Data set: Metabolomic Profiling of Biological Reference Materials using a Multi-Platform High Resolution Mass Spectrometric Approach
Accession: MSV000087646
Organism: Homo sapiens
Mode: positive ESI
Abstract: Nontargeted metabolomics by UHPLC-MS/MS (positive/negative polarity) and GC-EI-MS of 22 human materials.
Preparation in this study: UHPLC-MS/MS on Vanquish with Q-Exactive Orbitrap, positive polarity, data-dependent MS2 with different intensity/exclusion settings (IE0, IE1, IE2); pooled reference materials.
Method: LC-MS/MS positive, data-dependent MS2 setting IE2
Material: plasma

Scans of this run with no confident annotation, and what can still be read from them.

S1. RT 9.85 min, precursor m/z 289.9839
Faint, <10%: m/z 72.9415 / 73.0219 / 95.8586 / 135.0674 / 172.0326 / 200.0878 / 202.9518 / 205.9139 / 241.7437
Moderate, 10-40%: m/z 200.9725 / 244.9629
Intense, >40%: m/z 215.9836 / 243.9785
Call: Reads as inorganic or metal-containing ion.

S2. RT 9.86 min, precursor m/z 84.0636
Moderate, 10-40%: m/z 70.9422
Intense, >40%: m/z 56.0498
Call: C4H7N2+; most likely C4H6N2 as [M+H]+. No structure assigned. The selected precursor is its M+1 isotope peak.

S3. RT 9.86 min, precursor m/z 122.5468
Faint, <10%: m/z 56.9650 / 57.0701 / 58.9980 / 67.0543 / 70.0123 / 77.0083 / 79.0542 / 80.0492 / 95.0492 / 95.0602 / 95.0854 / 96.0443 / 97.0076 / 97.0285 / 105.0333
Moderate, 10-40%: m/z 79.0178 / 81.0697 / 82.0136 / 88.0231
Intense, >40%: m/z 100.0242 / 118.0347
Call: No confident match or formula.
